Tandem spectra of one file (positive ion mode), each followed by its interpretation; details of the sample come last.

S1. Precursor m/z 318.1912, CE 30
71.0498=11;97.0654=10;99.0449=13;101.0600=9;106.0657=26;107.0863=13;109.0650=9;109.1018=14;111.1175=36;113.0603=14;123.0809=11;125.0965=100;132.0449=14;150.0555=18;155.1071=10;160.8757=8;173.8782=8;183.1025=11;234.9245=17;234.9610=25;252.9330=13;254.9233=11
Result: Best ion formula, uncertain: C15H28NO6+. The spectrum may be mixed. Observed at 28.3 min.
Peak assignments: m/z 183.1025 C10H15O3+; m/z 155.1071 C9H15O2+; m/z 150.0555 C8H8NO2+; m/z 125.0965 C8H13O+; m/z 123.0809 C8H11O+; m/z 113.0603 C6H9O2+; m/z 111.1175 C8H15+; m/z 109.1018 C8H13+; m/z 109.0650 C7H9O+; m/z 107.0863 C8H11+; m/z 101.0600 C5H9O2+; m/z 99.0449 C5H7O2+; m/z 97.0654 C6H9O+; m/z 71.0498 C4H7O+

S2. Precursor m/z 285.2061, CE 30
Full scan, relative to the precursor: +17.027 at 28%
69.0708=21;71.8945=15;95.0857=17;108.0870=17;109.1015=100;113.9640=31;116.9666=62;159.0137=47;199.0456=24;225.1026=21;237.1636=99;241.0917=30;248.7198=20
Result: No confident match or formula. Observed at 28.5 min.

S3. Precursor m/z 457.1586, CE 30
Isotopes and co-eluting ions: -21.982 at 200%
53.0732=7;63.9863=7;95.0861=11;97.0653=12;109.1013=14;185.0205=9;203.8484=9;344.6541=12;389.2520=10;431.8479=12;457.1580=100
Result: Best ion formula, uncertain: C21H26N2NaO8+. This ion alone may not settle the call. Observed at 28.6 min.

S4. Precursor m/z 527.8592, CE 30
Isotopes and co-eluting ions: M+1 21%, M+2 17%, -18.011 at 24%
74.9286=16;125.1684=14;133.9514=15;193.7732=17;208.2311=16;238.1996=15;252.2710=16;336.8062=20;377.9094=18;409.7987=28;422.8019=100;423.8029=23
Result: Reads as inorganic or metal-containing ion. Observed at 28.6 min.

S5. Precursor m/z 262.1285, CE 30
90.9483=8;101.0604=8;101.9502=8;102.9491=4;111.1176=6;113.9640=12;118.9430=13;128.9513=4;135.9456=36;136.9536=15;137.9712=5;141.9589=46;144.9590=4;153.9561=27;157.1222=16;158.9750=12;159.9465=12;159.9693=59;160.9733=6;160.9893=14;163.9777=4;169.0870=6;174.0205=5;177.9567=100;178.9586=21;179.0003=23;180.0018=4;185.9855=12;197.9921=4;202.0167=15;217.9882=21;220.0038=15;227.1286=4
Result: Not annotated. The spectrum may be mixed. Observed at 28.7 min.

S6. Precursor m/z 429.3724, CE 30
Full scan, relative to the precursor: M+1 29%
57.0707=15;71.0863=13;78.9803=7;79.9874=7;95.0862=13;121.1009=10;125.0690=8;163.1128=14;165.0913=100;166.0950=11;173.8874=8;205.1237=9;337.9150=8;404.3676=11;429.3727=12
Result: Best ion formula, uncertain: C29H49O2+. Observed at 28.8 min.
Peak assignments: m/z 429.3727 C29H49O2+ (precursor); m/z 205.1237 C13H17O2+; m/z 165.0913 C10H13O2+; m/z 163.1128 C11H15O+; m/z 121.1009 C9H13+; m/z 95.0862 C7H11+; m/z 71.0863 C5H11+; m/z 57.0707 C4H9+

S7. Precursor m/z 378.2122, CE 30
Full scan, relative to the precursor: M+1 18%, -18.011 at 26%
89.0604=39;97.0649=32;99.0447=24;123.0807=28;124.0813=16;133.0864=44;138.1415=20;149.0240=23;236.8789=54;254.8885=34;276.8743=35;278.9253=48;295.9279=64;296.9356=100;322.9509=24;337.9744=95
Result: No annotation. Observed at 28.8 min.

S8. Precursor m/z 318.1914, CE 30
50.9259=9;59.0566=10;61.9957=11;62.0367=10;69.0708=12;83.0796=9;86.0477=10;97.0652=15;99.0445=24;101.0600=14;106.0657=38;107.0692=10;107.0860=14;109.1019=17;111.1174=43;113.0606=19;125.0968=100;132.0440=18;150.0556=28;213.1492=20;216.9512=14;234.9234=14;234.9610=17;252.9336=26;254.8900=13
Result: Best ion formula, uncertain: C15H28NO6+. The spectrum may be mixed. Observed at 28.8 min.
Peak assignments: m/z 213.1492 C12H21O3+; m/z 150.0556 C8H8NO2+; m/z 125.0968 C8H13O+; m/z 113.0606 C6H9O2+; m/z 111.1174 C8H15+; m/z 109.1019 C8H13+; m/z 107.0860 C8H11+; m/z 101.0600 C5H9O2+; m/z 99.0445 C5H7O2+; m/z 97.0652 C6H9O+; m/z 69.0708 C5H9+

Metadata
Species named by the depositors: Reticulitermes speratus
Acquired on: Q Exactive
Sample metadata: isolate: KF_MT552; organism: Reticulitermes speratus; tissue: King food
